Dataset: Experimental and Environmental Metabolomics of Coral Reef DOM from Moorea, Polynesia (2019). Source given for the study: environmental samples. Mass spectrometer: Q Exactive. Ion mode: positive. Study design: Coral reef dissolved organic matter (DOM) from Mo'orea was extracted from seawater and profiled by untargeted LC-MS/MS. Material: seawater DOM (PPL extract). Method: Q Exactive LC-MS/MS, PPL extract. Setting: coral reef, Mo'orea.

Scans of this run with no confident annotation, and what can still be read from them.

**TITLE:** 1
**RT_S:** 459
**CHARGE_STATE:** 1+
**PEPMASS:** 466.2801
84.0434(11); 102.0537(15); 119.0856(5) C9H11+; 121.1012(4); 124.0759(10) C7H10NO+;
125.0598(5) C7H9O2+; 133.1015(4); 142.0865(9) C7H12NO2+; 222.1494(6) C13H20NO2+; 234.1490(10) C14H20NO2+;
367.1892(4); 385.2021(5) C23H29O5+ loss of C2H11NO2; 403.2182(4); 413.1916(5); 431.2076(11);
448.2699(100) C25H38NO6+ loss of H2O; 449.2242(6); 466.2809(68) C25H40NO7+ precursor
//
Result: C25H40NO7+; most likely C25H39NO7 as [M+H]+. No structure assigned.

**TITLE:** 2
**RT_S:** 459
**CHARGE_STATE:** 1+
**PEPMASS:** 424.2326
81.0702(24) C6H9+; 119.0857(24) C9H11+; 121.1013(26) C9H13+; 133.1013(27) C10H13+; 283.1703(27) C19H23O2+;
297.1863(24); 325.1810(36) C21H25O3+ loss of CH9NO4; 329.1761(34); 343.1916(53) C21H27O4+ loss of CH7NO3; 353.1754(25) C22H25O4+ loss of H9NO3;
361.1652(31) C20H25O6+ loss of C2H9NO; 361.2031(39); 371.1865(68) C22H27O5+ loss of 2 H2O + NH3; 375.1826(26); 389.1583(45);
389.1976(100); 407.1699(43); 407.2154(57)
//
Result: C22H34NO7+; most likely C22H30O7 as [M+NH4]+. No structure assigned.

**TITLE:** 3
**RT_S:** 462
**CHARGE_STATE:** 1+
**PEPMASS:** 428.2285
107.0857(29) C8H11+; 109.0649(29) C7H9O+; 109.1013(29) C8H13+; 119.0856(29) C9H11+; 121.1012(29) C9H13+;
133.1013(27) C10H13+; 287.1640(30) C18H23O3+; 315.1593(43) C19H23O4+; 329.1748(41) C20H25O4+ loss of CH9NO4; 333.1701(36) C19H25O5+ loss of C2H9NO3;
343.1546(27) C20H23O5+ loss of CH11NO3; 347.1857(63) C20H27O5+ loss of CH7NO3; 361.1647(52) C20H25O6+ loss of CH9NO2; 365.1957(51) C20H29O6+ loss of CH5NO2; 375.1801(60) C21H27O6+ loss of 2 H2O + NH3;
379.1772(50); 393.1927(100); 411.2089(33)
//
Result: C21H34NO8+; most likely C21H30O8 as [M+NH4]+. No structure assigned.

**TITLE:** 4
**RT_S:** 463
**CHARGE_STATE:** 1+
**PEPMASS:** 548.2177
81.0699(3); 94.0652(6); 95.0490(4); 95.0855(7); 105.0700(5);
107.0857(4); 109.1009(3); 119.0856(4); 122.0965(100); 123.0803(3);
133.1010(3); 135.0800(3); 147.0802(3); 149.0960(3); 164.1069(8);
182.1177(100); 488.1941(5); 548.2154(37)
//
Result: Fragments with one fitting formula: 164.1069 C10H14NO+, 122.0965 C8H12N+, 105.0700 C8H9+, 95.0855 C7H11+, 94.0652 C6H8N+. Candidate ion formulas, none certain: C20H38NO16+ (93% of fragment height); C33H30N3O5+ (93% of fragment height). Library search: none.

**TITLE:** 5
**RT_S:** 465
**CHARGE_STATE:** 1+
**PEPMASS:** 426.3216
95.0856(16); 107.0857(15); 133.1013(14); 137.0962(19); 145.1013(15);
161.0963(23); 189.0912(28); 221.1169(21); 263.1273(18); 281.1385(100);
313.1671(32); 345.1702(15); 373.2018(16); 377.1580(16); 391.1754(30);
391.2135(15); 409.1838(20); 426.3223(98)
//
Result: Best ion formula, uncertain: C24H44NO5+.

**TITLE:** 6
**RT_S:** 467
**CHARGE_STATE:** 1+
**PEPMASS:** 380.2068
119.0855(11) C9H11+; 239.1436(11) C17H19O+; 257.1546(16) C17H21O2+; 267.1390(11) C18H19O2+; 271.1704(20) C18H23O2+;
281.1547(17) C19H21O2+ loss of CH9NO4; 285.1497(22) C18H21O3+ loss of C2H9NO3; 299.1647(47) C19H23O3+ loss of CH7NO3; 303.1602(15) C18H23O4+ loss of C2H7NO2; 317.1759(50) C19H25O4+ loss of CH5NO2;
327.1603(35); 327.1966(13); 331.1558(15); 345.1699(95) C20H25O5+ loss of H2O + NH3; 345.2071(17);
363.1430(18); 363.1817(100); 380.2101(23) C20H30NO6+ precursor
//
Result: C20H30NO6+; most likely C20H26O6 as [M+NH4]+. No structure assigned.

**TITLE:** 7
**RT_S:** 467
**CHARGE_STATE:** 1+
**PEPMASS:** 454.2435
93.0699(35) C7H9+; 95.0858(36) C7H11+; 107.0856(34) C8H11+; 109.0650(33) C7H9O+; 109.1015(37) C8H13+;
121.1011(40) C9H13+; 133.1012(32) C10H13+; 159.1172(37) C12H15+; 341.1759(34) C21H25O4+; 355.1914(43) C22H27O4+ loss of CH9NO4;
359.1867(39); 373.2023(65) C22H29O5+ loss of CH7NO3; 391.2173(39); 401.1943(69); 405.1974(36);
419.1663(33); 419.2110(100); 437.2260(36)
//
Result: C23H36NO8+; most likely C23H32O8 as [M+NH4]+. No structure assigned.

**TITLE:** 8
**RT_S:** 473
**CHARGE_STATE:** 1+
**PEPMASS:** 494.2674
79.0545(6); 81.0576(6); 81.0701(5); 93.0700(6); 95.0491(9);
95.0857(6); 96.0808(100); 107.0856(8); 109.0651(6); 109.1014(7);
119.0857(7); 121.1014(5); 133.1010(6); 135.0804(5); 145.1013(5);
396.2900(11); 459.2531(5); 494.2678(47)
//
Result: Neutral losses: H3PO4 to 396.2900. Fragments with one fitting formula: 145.1013 C11H13+, 133.1010 C10H13+, 121.1014 C9H13+, 119.0857 C9H11+, 109.1014 C8H13+, 109.0651 C7H9O+, 107.0856 C8H11+, 96.0808 C6H10N+, 95.0857 C7H11+, 95.0491 C6H7O+, 93.0700 C7H9+, 79.0545 C6H7+. Candidate ion formulas, none certain: C26H41NO6P+ (96% of fragment height). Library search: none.

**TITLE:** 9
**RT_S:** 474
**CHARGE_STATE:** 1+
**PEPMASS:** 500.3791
97.0650(3); 99.0805(5) C6H11O+; 101.0962(4); 115.0754(12) C6H11O2+; 117.0911(100) C6H13O2+;
119.0492(3); 175.1331(42) C9H19O3+; 192.1384(7) C12H18NO+; 233.1750(15) C12H25O4+; 251.1852(4);
291.2162(4); 309.2268(3); 483.3543(6) C24H51O9+ loss of NH3
//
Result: [M+NH4]+ of C24H50O9, probably PPG (8), CC(O)COC(C)COC(C)COC(C)COC(C)COC(C)COC(C)COC(C)CO. Likely class: Organooxygen compounds.
Ranked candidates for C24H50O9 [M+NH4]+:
PPG (8), CC(O)COC(C)COC(C)COC(C)COC(C)COC(C)COC(C)COC(C)CO (0.76)
OCCCOCCCOCCCOCCCOCCCOCCCOCCCOCCCO (0.05)
CC(O)COC(C)COC(C)COC(C)COCC(C)OCC(C)OCC(C)OCC(C)O (0.04)
none of these (0.15)

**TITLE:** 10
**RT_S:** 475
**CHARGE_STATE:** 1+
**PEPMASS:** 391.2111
95.0856(4); 107.0858(4); 109.1015(4); 119.0857(4); 135.0806(4);
145.1015(4); 149.0235(100) C8H5O3+; 149.0965(4) C10H13O+; 157.1021(5) C12H13+; 161.0962(4);
167.0341(6) C8H7O4+; 183.1168(4) C14H15+; 327.1598(4); 327.1954(4) C21H27O3+ loss of CH2O2 + H2O; 355.1922(4);
373.1593(4); 373.2035(6); 391.2116(13) C22H31O6+ precursor
//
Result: The ion is C22H31O6+. A better scan would help confirm this.

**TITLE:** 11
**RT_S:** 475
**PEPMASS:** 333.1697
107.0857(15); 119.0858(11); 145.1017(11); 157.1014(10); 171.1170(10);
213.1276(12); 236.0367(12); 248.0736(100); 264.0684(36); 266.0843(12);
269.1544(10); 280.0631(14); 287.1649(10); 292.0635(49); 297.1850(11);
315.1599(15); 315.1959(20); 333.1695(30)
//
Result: Best ion formula, uncertain: C19H25O5+. Some main peaks are unassigned, so the spectrum may be mixed.

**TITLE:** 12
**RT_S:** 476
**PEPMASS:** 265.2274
105.0699(4); 109.1012(5) C8H13+; 119.0493(29) C8H7O+; 119.0858(5) C9H11+; 121.1012(6) C9H13+;
133.1012(5) C10H13+; 145.1016(5) C11H13+; 159.1170(14); 173.1320(5) C13H17+ loss of C3H12N2O; 184.0633(4);
187.1115(7); 192.1384(100) C12H18NO+ loss of C4H11N; 201.1276(6); 205.1224(6); 219.1379(6);
229.1227(8); 247.1329(27); 247.1701(6)
//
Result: Best ion formula, uncertain: C16H29N2O+. This spectrum alone may not be enough to confirm it.

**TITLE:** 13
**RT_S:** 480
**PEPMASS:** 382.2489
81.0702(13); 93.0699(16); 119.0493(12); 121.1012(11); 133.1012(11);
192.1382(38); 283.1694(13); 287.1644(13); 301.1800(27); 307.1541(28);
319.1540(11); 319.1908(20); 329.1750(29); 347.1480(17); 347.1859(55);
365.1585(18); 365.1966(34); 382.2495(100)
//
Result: Fragments with one fitting formula: 133.1012 C10H13+, 121.1012 C9H13+, 93.0699 C7H9+, 81.0702 C6H9+. No formula scored well. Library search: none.

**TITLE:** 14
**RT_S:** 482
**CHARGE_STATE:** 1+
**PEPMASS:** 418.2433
101.0595(2); 103.0390(4) C4H7O3+; 111.0441(6) C6H7O2+; 129.0547(4) C6H9O3+; 147.0651(3);
164.1070(5) C10H14NO+; 183.1016(3); 192.1386(7) C12H18NO+; 195.1379(4) C12H19O2+; 201.1121(9) C10H17O4+;
206.1541(41) C13H20NO+; 224.1647(100) C13H22NO2+; 227.1464(4); 238.1803(12) C14H24NO2+; 294.1701(11);
326.1965(6) C17H28NO5+ loss of C3H8O3; 401.2047(3)
//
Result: Best ion formula, uncertain: C20H36NO8+.

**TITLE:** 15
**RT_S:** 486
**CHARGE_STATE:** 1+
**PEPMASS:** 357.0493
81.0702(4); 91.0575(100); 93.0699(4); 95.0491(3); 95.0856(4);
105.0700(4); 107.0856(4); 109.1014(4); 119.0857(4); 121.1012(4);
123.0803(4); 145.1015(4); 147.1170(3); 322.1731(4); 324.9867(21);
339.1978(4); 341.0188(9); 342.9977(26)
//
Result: Candidate ion formulas, none certain: C15H18ClN2O2S2+ (71% of fragment height). Top candidate: [M+H]+ of C15H17ClN2O2S2. Under C15H18ClN2O2S2+: fragments: 341.0188 C14H14ClN2O2S2+, 119.0857 C9H11+, 107.0856 C8H11+, 105.0700 C8H9+, 95.0856 C7H11+, 91.0575 C4H11S+, 81.0702 C6H9+. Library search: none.
